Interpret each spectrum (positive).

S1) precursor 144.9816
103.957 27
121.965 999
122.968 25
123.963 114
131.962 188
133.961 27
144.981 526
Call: Reads as inorganic or metal-containing ion. Estimated probability 0.80. Eluted at 376 s.

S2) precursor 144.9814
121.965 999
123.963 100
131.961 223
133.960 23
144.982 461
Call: Reads as inorganic or metal-containing ion. Estimated probability 0.80. Eluted at 377 s.

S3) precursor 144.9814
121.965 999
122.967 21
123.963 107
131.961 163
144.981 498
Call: Reads as inorganic or metal-containing ion. Estimated probability 0.80. Eluted at 377 s.

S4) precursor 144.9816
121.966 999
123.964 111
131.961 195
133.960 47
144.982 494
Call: Reads as inorganic or metal-containing ion. Estimated probability 0.80. Eluted at 379 s.

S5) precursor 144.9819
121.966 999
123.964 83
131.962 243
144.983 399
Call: Reads as inorganic or metal-containing ion. Estimated probability 0.80. Eluted at 380 s.

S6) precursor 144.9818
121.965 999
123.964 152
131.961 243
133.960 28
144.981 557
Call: Reads as inorganic or metal-containing ion. Estimated probability 0.80. Eluted at 381 s.

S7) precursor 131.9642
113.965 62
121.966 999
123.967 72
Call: Probably not a sample metabolite as such: iron adduct ion, FeC4H5Na+. A better scan would help confirm this. Estimated probability 0.93. Eluted at 382 s.

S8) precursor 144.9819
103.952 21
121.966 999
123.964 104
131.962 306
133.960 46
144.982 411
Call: Reads as inorganic or metal-containing ion. Estimated probability 0.80. Eluted at 382 s.

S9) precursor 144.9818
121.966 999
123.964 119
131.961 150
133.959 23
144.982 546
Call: Reads as inorganic or metal-containing ion. Estimated probability 0.80. Eluted at 383 s.

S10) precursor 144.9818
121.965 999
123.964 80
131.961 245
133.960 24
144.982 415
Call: Reads as inorganic or metal-containing ion. Estimated probability 0.80. Eluted at 384 s.

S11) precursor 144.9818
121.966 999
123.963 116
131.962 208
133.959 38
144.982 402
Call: Reads as inorganic or metal-containing ion. Estimated probability 0.80. Eluted at 385 s.

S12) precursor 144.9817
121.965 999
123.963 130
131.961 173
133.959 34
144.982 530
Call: Reads as inorganic or metal-containing ion. Estimated probability 0.80. Eluted at 386 s.

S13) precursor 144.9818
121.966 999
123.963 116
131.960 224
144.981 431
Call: Reads as inorganic or metal-containing ion. Estimated probability 0.80. Eluted at 388 s.

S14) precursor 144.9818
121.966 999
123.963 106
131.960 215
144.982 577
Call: Reads as inorganic or metal-containing ion. Estimated probability 0.80. Eluted at 388 s.

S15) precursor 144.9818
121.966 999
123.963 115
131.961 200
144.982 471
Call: Reads as inorganic or metal-containing ion. Estimated probability 0.80. Eluted at 389 s.

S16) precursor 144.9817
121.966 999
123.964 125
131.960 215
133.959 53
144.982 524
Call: Reads as inorganic or metal-containing ion. Estimated probability 0.80. Eluted at 390 s.

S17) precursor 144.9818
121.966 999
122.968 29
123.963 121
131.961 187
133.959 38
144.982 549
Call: Reads as inorganic or metal-containing ion. Estimated probability 0.80. Eluted at 391 s.

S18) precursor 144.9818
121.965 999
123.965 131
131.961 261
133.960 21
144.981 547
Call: Reads as inorganic or metal-containing ion. Estimated probability 0.80. Eluted at 392 s.

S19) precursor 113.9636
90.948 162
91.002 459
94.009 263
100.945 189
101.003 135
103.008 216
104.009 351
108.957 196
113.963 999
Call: Reads as inorganic or metal-containing ion. A better scan would help confirm this. Estimated probability 0.68. Eluted at 393 s.

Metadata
Organism or sample type: Citrus sinensis
MS platform: maXis 4G
Material: leaf
Extract: ethanol
Strain: Valencia orange
Dataset: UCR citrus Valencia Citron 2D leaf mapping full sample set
